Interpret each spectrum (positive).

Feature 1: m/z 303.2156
57.0704   17 "C4H9+"; 71.0130   15 "C3H3O2+"; 71.0858   5 "C5H11+"; 89.0234   100 "C3H5O3+"; 145.0860   20 "C7H13O3+ (C9H18O2 lost)"
Annotation: [M+H]+ of C16H30O5; best candidate, uncertain: dibutyl 2-butoxybutanedioate, CCCCOC(=O)CC(OCCCC)C(=O)OCCCC. Elutes at 435 s.
Structure candidates for C16H30O5 [M+H]+, most likely first: 60% dibutyl 2-butoxybutanedioate, CCCCOC(=O)CC(OCCCC)C(=O)OCCCC; 9% bis(2-methylpropyl) 2-(2-methylpropoxy)butanedioate, CC(C)COC(=O)CC(OCC(C)C)C(=O)OCC(C)C; 31% something else

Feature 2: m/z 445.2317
177.0287   5 "C4H11NaO4P+"; 179.0679   18 "C8H12NaO3+"; 259.0340   17 "C8H13NaO6P+ (C12H26O lost)"; 287.1017   6 "C11H21NaO5P+ (C9H18O2 lost)"; 315.0963   21 "C12H21NaO6P+ (C8H18O lost)";
333.1071   6 "C12H23NaO7P+ (C8H16 lost)"; 343.1647   9 "C15H29NaO5P+ (C5H10O2 lost)"; 371.1592   6 "C16H29NaO6P+ (C4H10O lost)"; 389.1701   20 "C16H31NaO7P+ (C4H8 lost)"; 445.2328   100 "precursor"
Annotation: [M+Na]+ of C20H39O7P; best candidate, uncertain: dibutyl 2-dibutoxyphosphorylbutanedioate, CCCCOC(=O)CC(C(=O)OCCCC)P(=O)(OCCCC)OCCCC. Elutes at 436 s.
Structure candidates for C20H39O7P [M+Na]+, most likely first: 54% dibutyl 2-dibutoxyphosphorylbutanedioate, CCCCOC(=O)CC(C(=O)OCCCC)P(=O)(OCCCC)OCCCC; 6% CC(C)COC(=O)CC(C(=O)OCC(C)C)P(=O)(OCC(C)C)OCC(C)C (in silico); 40% something else

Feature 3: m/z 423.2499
134.9840   3; 152.9948   22 "C3H6O5P+"; 162.9791   21 "C4H4O5P+"; 180.9896   100 "C4H6O6P+"; 199.0002   4;
237.0523   10 "C8H14O6P+ (C12H26O lost)"; 311.1250   3
Annotation: [M+H]+ of C20H39O7P; best candidate, uncertain: dibutyl 2-dibutoxyphosphorylbutanedioate, CCCCOC(=O)CC(C(=O)OCCCC)P(=O)(OCCCC)OCCCC. Elutes at 436 s.
Structure candidates for C20H39O7P [M+H]+, most likely first: 63% dibutyl 2-dibutoxyphosphorylbutanedioate, CCCCOC(=O)CC(C(=O)OCCCC)P(=O)(OCCCC)OCCCC; 37% something else

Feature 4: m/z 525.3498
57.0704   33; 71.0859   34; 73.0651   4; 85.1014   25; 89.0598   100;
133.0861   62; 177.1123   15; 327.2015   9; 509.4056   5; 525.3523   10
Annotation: By mass alone: 133.0861 C6H13O3+, 89.0598 C4H9O2+, 85.1014 C6H13+, 71.0859 C5H11+, 57.0704 C4H9+. Candidate ion formulas, none certain: C26H50N2NaO7+, score 0.18. Elutes at 437 s.

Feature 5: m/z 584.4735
57.0704   46 "C4H9+"; 71.0859   48 "C5H11+"; 85.1014   35 "C6H13+"; 87.0443   21 "C4H7O2+"; 89.0598   100 "C4H9O2+";
103.0391   75 "C4H7O3+"; 131.0704   7 "C6H11O3+"; 133.0861   60 "C6H13O3+"; 147.0656   7 "C6H11O4+"; 177.1123   20 "C8H17O4+"
Annotation: Tentatively CCCCCCCCCCCCCCOCCOCCOCCOCCOCCOCCOCCOCCO or a related isomer (C30H62O9, [M+NH4]+). Elutes at 439 s.
Structure candidates for C30H62O9 [M+NH4]+, most likely first: 51% CCCCCCCCCCCCCCOCCOCCOCCOCCOCCOCCOCCOCCO; 49% something else

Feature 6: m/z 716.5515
57.0704   46 "C4H9+"; 59.0496   18 "C3H7O+"; 71.0859   55 "C5H11+"; 85.1013   31 "C6H13+"; 87.0442   25 "C4H7O2+";
89.0598   100 "C4H9O2+"; 103.0391   21 "C4H7O3+"; 117.0913   9 "C6H13O2+"; 133.0861   72 "C6H13O3+"; 177.1124   22 "C8H17O4+"
Annotation: Tentatively CCCCCCCCCCCCCCOCCOCCOCCOCCOCCOCCOCCOCCOCCOCCOCCO or a related isomer (C36H74O12, [M+NH4]+). Elutes at 440 s.
Structure candidates for C36H74O12 [M+NH4]+, most likely first: 55% CCCCCCCCCCCCCCOCCOCCOCCOCCOCCOCCOCCOCCOCCOCCOCCO; 45% something else

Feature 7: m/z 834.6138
57.0704   21 "C4H9+"; 71.0859   20 "C5H11+"; 73.0651   10 "C4H9O+"; 85.1013   15 "C6H13+"; 87.0441   16 "C4H7O2+";
89.0598   100 "C4H9O2+"; 99.1169   4 "C7H15+"; 117.0911   11 "C6H13O2+"; 133.0860   53 "C6H13O3+"; 177.1120   14 "C8H17O4+"
Annotation: C41H88NO15+; most likely C41H84O15 as [M+NH4]+. No structure assigned. Elutes at 440 s.
Structure candidates for C41H84O15 [M+NH4]+, most likely first: 28% CCCCCCCCCCCCCOCCOCCOCCOCCOCCOCCOCCOCCOCCOCCOCCOCCOCCOCCO; 6% CC(C)CCCCCCCCCCOCCOCCOCCOCCOCCOCCOCCOCCOCCOCCOCCOCCOCCOCCO; 66% something else

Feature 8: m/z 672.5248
57.0704   32 "C4H9+"; 71.0858   32 "C5H11+"; 85.1013   29 "C6H13+"; 87.0442   19 "C4H7O2+"; 89.0598   100 "C4H9O2+";
103.0391   29 "C4H7O3+"; 131.0704   7 "C6H11O3+"; 133.0858   52 "C6H13O3+"; 177.1124   15 "C8H17O4+"; 447.3477   8
Annotation: Tentatively CCCCCCCCCCCCCCOCCOCCOCCOCCOCCOCCOCCOCCOCCOCCO or a related isomer (C34H70O11, [M+NH4]+). Elutes at 440 s.
Structure candidates for C34H70O11 [M+NH4]+, most likely first: 59% CCCCCCCCCCCCCCOCCOCCOCCOCCOCCOCCOCCOCCOCCOCCO; 41% something else

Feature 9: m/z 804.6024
57.0704   31 "C4H9+"; 71.0858   32 "C5H11+"; 85.1014   22 "C6H13+"; 87.0443   16 "C4H7O2+"; 89.0598   100 "C4H9O2+";
103.0390   4 "C4H7O3+"; 117.0907   6 "C6H13O2+"; 131.0699   4 "C6H11O3+"; 133.0859   64 "C6H13O3+"; 177.1124   14 "C8H17O4+"
Annotation: Tentatively CCCCCCCCCCCCCCOCCOCCOCCOCCOCCOCCOCCOCCOCCOCCOCCOCCOCCO or a related isomer (C40H82O14, [M+NH4]+). Elutes at 440 s.
Structure candidates for C40H82O14 [M+NH4]+, most likely first: 52% CCCCCCCCCCCCCCOCCOCCOCCOCCOCCOCCOCCOCCOCCOCCOCCOCCOCCO; 48% something else

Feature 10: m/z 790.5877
57.0704   22 "C4H9+"; 71.0858   26 "C5H11+"; 73.0650   9 "C4H9O+"; 85.1014   15 "C6H13+"; 87.0442   13 "C4H7O2+";
89.0598   100 "C4H9O2+"; 117.0909   7 "C6H13O2+"; 133.0860   45 "C6H13O3+"; 177.1122   13 "C8H17O4+"; 447.3481   5
Annotation: C39H84NO14+; most likely C39H80O14 as [M+NH4]+. No structure assigned. Class: Organooxygen compounds. Elutes at 441 s.
Structure candidates for C39H80O14 [M+NH4]+, most likely first: 26% CCCCCCCCCCCCCOCCOCCOCCOCCOCCOCCOCCOCCOCCOCCOCCOCCOCCO; 5% CC(C)CCCCCCCCCCOCCOCCOCCOCCOCCOCCOCCOCCOCCOCCOCCOCCOCCO; 69% something else

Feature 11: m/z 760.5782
57.0704   32 "C4H9+"; 71.0858   37 "C5H11+"; 73.0650   8 "C4H9O+"; 85.1013   19 "C6H13+"; 87.0443   11 "C4H7O2+";
89.0598   100 "C4H9O2+"; 103.0389   13 "C4H7O3+"; 117.0911   11 "C6H13O2+"; 133.0861   59 "C6H13O3+"; 177.1124   14 "C8H17O4+"
Annotation: Tentatively CCCCCCCCCCCCCCOCCOCCOCCOCCOCCOCCOCCOCCOCCOCCOCCOCCO or a related isomer (C38H78O13, [M+NH4]+). Elutes at 442 s.
Structure candidates for C38H78O13 [M+NH4]+, most likely first: 52% CCCCCCCCCCCCCCOCCOCCOCCOCCOCCOCCOCCOCCOCCOCCOCCOCCO; 48% something else

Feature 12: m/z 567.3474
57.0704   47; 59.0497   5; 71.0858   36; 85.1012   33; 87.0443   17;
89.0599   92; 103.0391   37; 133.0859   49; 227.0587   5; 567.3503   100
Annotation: By mass alone: 133.0859 C6H13O3+, 103.0391 C4H7O3+, 89.0599 C4H9O2+, 87.0443 C4H7O2+, 85.1012 C6H13+, 71.0858 C5H11+, 59.0497 C3H7O+, 57.0704 C4H9+. Elutes at 443 s.

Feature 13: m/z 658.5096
57.0704   18 "C4H9+"; 71.0858   19 "C5H11+"; 73.0651   5 "C4H9O+"; 85.1013   13 "C6H13+"; 87.0442   9 "C4H7O2+";
89.0598   100 "C4H9O2+"; 117.0910   4 "C6H13O2+"; 133.0860   55 "C6H13O3+"; 177.1123   15 "C8H17O4+"; 447.3470   4
Annotation: Tentatively C13-Alcohol-10-ethoxylate, CCCCCCCCCCCCCOCCOCCOCCOCCOCCOCCOCCOCCOCCOCCO or a related isomer (C33H68O11, [M+NH4]+). Class: Organooxygen compounds. Elutes at 443 s.
Structure candidates for C33H68O11 [M+NH4]+, most likely first: 38% C13-Alcohol-10-ethoxylate, CCCCCCCCCCCCCOCCOCCOCCOCCOCCOCCOCCOCCOCCOCCO; 4% CC(C)CCCCCCCCCCOCCOCCOCCOCCOCCOCCOCCOCCOCCOCCO; 58% something else

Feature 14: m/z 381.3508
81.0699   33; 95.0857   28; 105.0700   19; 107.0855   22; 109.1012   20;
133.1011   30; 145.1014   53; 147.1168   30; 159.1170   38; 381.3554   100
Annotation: Candidate ion formulas, none certain: C28H45+, score 0.88. If C28H45+: fragments: 159.1170 C12H15+, 147.1168 C11H15+, 145.1014 C11H13+, 133.1011 C10H13+, 109.1012 C8H13+, 107.0855 C8H11+, 105.0700 C8H9+, 95.0857 C7H11+, 81.0699 C6H9+. Elutes at 444 s.

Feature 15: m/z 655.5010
57.0704   41 "C4H9+"; 71.0859   38 "C5H11+"; 85.1014   23 "C6H13+"; 87.0443   9 "C4H7O2+"; 89.0598   100 "C4H9O2+";
103.0389   6 "C4H7O3+"; 117.0913   6 "C6H13O2+"; 133.0863   46 "C6H13O3+"; 177.1131   6 "C8H17O4+"; 447.3438   6
Annotation: Tentatively CCCCCCCCCCCCCCOCCOCCOCCOCCOCCOCCOCCOCCOCCOCCO or a related isomer (C34H70O11, [M+H]+). Elutes at 446 s.
Structure candidates for C34H70O11 [M+H]+, most likely first: 67% CCCCCCCCCCCCCCOCCOCCOCCOCCOCCOCCOCCOCCOCCOCCO; 33% something else

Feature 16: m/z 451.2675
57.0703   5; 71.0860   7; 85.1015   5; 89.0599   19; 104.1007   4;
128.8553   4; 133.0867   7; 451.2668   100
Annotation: By mass alone: 133.0867 C6H13O3+, 89.0599 C4H9O2+, 85.1015 C6H13+, 71.0860 C5H11+, 57.0703 C4H9+. Candidate ion formulas, none certain: C25H39O7+, score 0.29. Elutes at 448 s.

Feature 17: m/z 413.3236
57.0701   2 "C4H9+"; 71.0857   1 "C5H11+"; 81.0703   1 "C6H9+"; 83.0855   2 "C6H11+"; 93.0698   1 "C7H9+";
150.0821   1; 193.9047   1; 203.1065   1; 205.1222   1; 413.3251   100 "precursor"
Annotation: Tentatively 2-[2-[2-(2-tetradecoxyethoxy)ethoxy]ethoxy]ethanol, CCCCCCCCCCCCCCOCCOCCOCCOCCO or a related isomer (C22H46O5, [M+Na]+). Class: Organooxygen compounds. This ion alone may not settle the call. Elutes at 448 s.

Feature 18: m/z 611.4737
57.0703   33 "C4H9+"; 69.0701   5 "C5H9+"; 71.0858   49 "C5H11+"; 85.1013   28 "C6H13+"; 87.0445   13 "C4H7O2+";
89.0598   100 "C4H9O2+"; 117.0919   4 "C6H13O2+"; 133.0858   57 "C6H13O3+"; 177.1128   5 "C8H17O4+"; 252.9124   4
Annotation: Tentatively CCCCCCCCCCCCCCOCCOCCOCCOCCOCCOCCOCCOCCOCCO or a related isomer (C32H66O10, [M+H]+). Elutes at 448 s.
Structure candidates for C32H66O10 [M+H]+, most likely first: 56% CCCCCCCCCCCCCCOCCOCCOCCOCCOCCOCCOCCOCCOCCO; 44% something else

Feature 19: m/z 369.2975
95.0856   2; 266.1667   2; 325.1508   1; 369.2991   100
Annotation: Best ion formula, uncertain: C22H41O4+. A better scan would help confirm this. Elutes at 449 s.

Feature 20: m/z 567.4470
57.0704   37 "C4H9+"; 69.0701   4; 71.0858   39 "C5H11+"; 73.0652   4 "C4H9O+"; 85.1012   26 "C6H13+";
87.0442   8 "C4H7O2+"; 89.0598   100 "C4H9O2+"; 133.0859   46 "C6H13O3+"; 255.2328   4; 500.1858   3
Annotation: Tentatively CCCCCCCCCCCCCCOCCOCCOCCOCCOCCOCCOCCOCCO or a related isomer (C30H62O9, [M+H]+). Class: Organooxygen compounds. Elutes at 449 s.
Structure candidates for C30H62O9 [M+H]+, most likely first: 51% CCCCCCCCCCCCCCOCCOCCOCCOCCOCCOCCOCCOCCO; 49% something else

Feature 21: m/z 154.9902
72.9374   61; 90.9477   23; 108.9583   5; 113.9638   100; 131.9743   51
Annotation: Likely inorganic or metal-containing ion. Elutes at 450 s.

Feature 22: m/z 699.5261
57.0704   28 "C4H9+"; 71.0860   31 "C5H11+"; 73.0651   7 "C4H9O+"; 85.1013   26 "C6H13+"; 87.0444   8 "C4H7O2+";
89.0598   100 "C4H9O2+"; 133.0861   53 "C6H13O3+"; 137.1064   4; 177.1122   7 "C8H17O4+"; 410.3073   5
Annotation: Tentatively CCCCCCCCCCCCCCOCCOCCOCCOCCOCCOCCOCCOCCOCCOCCOCCO or a related isomer (C36H74O12, [M+H]+). Elutes at 450 s.
Structure candidates for C36H74O12 [M+H]+, most likely first: 54% CCCCCCCCCCCCCCOCCOCCOCCOCCOCCOCCOCCOCCOCCOCCOCCO; 4% CCCCCCCCCCCCOCCCCOCCOCCOCCOCCOCCOCCOCCOCCOCCOCCO; 42% something else

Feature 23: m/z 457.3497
57.0702   30 "C4H9+"; 72.8846   19; 80.9960   20; 89.0598   47; 290.3592   25;
349.2121   25; 399.3075   100 "C21H44NaO5+ (C3H6O lost)"
Annotation: Best ion formula, uncertain: C24H50NaO6+. Elutes at 451 s.
Structure candidates for C24H50O6 [M+Na]+, most likely first: 18% CCCCCCCCCCCCCCOCCOCCOCCOCCOCCO; 3% 3-[bis[2-(2-butoxyethoxy)ethoxy]methyl]heptane, CCCCOCCOCCOC(OCCOCCOCCCC)C(CC)CCCC; 79% something else

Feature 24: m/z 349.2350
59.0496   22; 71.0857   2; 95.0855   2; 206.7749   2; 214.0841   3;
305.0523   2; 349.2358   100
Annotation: By mass alone: 95.0855 C7H11+, 71.0857 C5H11+, 59.0496 C3H7O+. Elutes at 451 s.

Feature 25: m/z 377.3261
57.0704   27 "C4H9+"; 71.0859   29 "C5H11+"; 85.1013   17 "C6H13+"; 89.0598   100; 107.0704   7 "C4H11O3+";
133.0861   45; 151.0970   6 "C6H15O4+"; 177.1128   6; 195.1229   34 "C8H19O5+ (C13H26 lost)"
Annotation: Tentatively 2-[2-[2-(2-tridecoxyethoxy)ethoxy]ethoxy]ethanol, CCCCCCCCCCCCCOCCOCCOCCOCCO or a related isomer (C21H44O5, [M+H]+). Elutes at 451 s.
Structure candidates for C21H44O5 [M+H]+, most likely first: 58% 2-[2-[2-(2-tridecoxyethoxy)ethoxy]ethoxy]ethanol, CCCCCCCCCCCCCOCCOCCOCCOCCO; 42% something else

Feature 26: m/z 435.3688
57.0704   44 "C4H9+"; 71.0859   64 "C5H11+"; 85.1014   28 "C6H13+"; 89.0598   100; 98.9843   61;
103.0392   7 "C4H7O3+"; 103.0752   4 "C5H11O2+"; 133.0859   49; 177.1115   4; 239.1494   6 "C10H23O6+ (C14H28 lost)"
Annotation: Tentatively CCCCCCCCCCCCCCOCCOCCOCCOCCOCCO or a related isomer (C24H50O6, [M+H]+). Elutes at 452 s.
Structure candidates for C24H50O6 [M+H]+, most likely first: 51% CCCCCCCCCCCCCCOCCOCCOCCOCCOCCO; 49% something else

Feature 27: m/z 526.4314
57.0704   19 "C4H9+"; 71.0858   20 "C5H11+"; 85.1013   17 "C6H13+"; 89.0598   100; 133.0861   60;
149.0602   6 "C9H9O2+"; 177.1123   18; 327.2011   10 "C14H31O8+ (C13H29N lost)"
Annotation: Tentatively CCCCCCCCCCCCCOCCOCCOCCOCCOCCOCCOCCO or a related isomer (C27H56O8, [M+NH4]+). Elutes at 452 s.
Structure candidates for C27H56O8 [M+NH4]+, most likely first: 70% CCCCCCCCCCCCCOCCOCCOCCOCCOCCOCCOCCO; 4% CC(C)CCCCCCCCCCOCCOCCOCCOCCOCCOCCOCCO; 26% something else

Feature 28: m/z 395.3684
57.0704   22 "C4H9+"; 71.0859   22 "C5H11+"; 81.0701   44 "C6H9+"; 95.0856   30 "C7H11+"; 109.1013   23 "C8H13+";
133.1013   36 "C10H13+"; 145.1013   65 "C11H13+"; 147.1171   32 "C11H15+"; 159.1169   50 "C12H15+"; 395.3677   100 "precursor"
Annotation: C29H47+; most likely C29H50O2 as [M+H-2H2O]+. No structure assigned. Class: Steroids and steroid derivatives. Elutes at 453 s.

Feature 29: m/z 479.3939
57.0703   38 "C4H9+"; 71.0858   39 "C5H11+"; 85.1011   28 "C6H13+"; 87.0447   3; 89.0598   100;
107.0704   3; 133.0860   51; 177.1126   4; 283.1757   4 "C12H27O7+ (C14H28 lost)"; 336.3169   4
Annotation: Tentatively 3,6,9,12,15,18-Hexaoxadotriacontan-1-ol, CCCCCCCCCCCCCCOCCOCCOCCOCCOCCOCCO or a related isomer (C26H54O7, [M+H]+). Elutes at 453 s.
Structure candidates for C26H54O7 [M+H]+, most likely first: 66% 3,6,9,12,15,18-Hexaoxadotriacontan-1-ol, CCCCCCCCCCCCCCOCCOCCOCCOCCOCCOCCO; 34% something else

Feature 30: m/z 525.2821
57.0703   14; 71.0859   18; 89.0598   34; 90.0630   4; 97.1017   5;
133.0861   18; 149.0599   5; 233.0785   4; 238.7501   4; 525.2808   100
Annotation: Candidate ion formulas, none certain: C24H46O10P+, score 0.59; C29H42NaO7+, score 0.37. If right, neutral C24H45O10P, [M+H]+. If C24H46O10P+: peaks explained: 233.0785 C6H18O7P+, 149.0599 C9H9O2+, 133.0861 C6H13O3+, 97.1017 C7H13+, 89.0598 C4H9O2+, 71.0859 C5H11+, 57.0703 C4H9+. Elutes at 454 s.

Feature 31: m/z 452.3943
57.0703   24 "C4H9+"; 71.0860   41 "C5H11+"; 85.1013   25 "C6H13+"; 89.0598   100; 97.1014   4;
99.1169   4; 133.0862   53; 177.1124   11; 239.1496   30 "C10H23O6+"; 435.3714   5
Annotation: Tentatively CCCCCCCCCCCCCCOCCOCCOCCOCCOCCO or a related isomer (C24H50O6, [M+NH4]+). Elutes at 454 s.
Structure candidates for C24H50O6 [M+NH4]+, most likely first: 54% CCCCCCCCCCCCCCOCCOCCOCCOCCOCCO; 46% something else

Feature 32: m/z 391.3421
57.0704   39 "C4H9+"; 69.0703   4 "C5H9+"; 71.0859   46 "C5H11+"; 85.1014   29 "C6H13+"; 89.0598   100;
107.0705   4 "C4H11O3+"; 133.0861   36; 149.0238   11; 177.1123   4; 195.1231   23 "C8H19O5+ (C14H28 lost)"
Annotation: Tentatively 2-[2-[2-(2-tetradecoxyethoxy)ethoxy]ethoxy]ethanol, CCCCCCCCCCCCCCOCCOCCOCCOCCO or a related isomer (C22H46O5, [M+H]+). Elutes at 455 s.
Structure candidates for C22H46O5 [M+H]+, most likely first: 65% 2-[2-[2-(2-tetradecoxyethoxy)ethoxy]ethoxy]ethanol, CCCCCCCCCCCCCCOCCOCCOCCOCCO; 35% something else

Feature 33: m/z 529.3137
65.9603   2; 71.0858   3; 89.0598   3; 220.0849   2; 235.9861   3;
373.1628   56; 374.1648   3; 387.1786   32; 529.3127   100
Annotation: By mass alone: 89.0598 C4H9O2+. Candidate ion formulas, none certain: C29H46NaO7+, score 0.18. Elutes at 455 s.

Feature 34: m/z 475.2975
57.0704   23 "C4H9+"; 251.0470   98 "C12H12O4P+"; 252.0501   4; 307.1092   75 "C16H20O4P+ (C12H24 lost)"; 308.1122   6;
363.1723   100 "C20H28O4P+ (C8H16 lost)"; 364.1764   9; 419.2350   12 "C24H36O4P+ (C4H8 lost)"
Annotation: [M+H]+ of C28H43O4P; best candidate, uncertain: bis(2,4-ditert-butylphenyl) hydrogen phosphate, CC(C)(C)c1ccc(OP(=O)(O)Oc2ccc(C(C)(C)C)cc2C(C)(C)C)c(C(C)(C)C)c1. Class: Organic phosphoric acids and derivatives. Elutes at 456 s.
Structure candidates for C28H43O4P [M+H]+, most likely first: 58% bis(2,4-ditert-butylphenyl) hydrogen phosphate, CC(C)(C)c1ccc(OP(=O)(O)Oc2ccc(C(C)(C)C)cc2C(C)(C)C)c(C(C)(C)C)c1; 42% something else

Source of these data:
Organism: Homo sapiens
MS platform: Q Exactive
Extract: 100% water
Method: C18 RP-UHPLC Q Exactive positive
Swab type: S2
Material: feces
Study: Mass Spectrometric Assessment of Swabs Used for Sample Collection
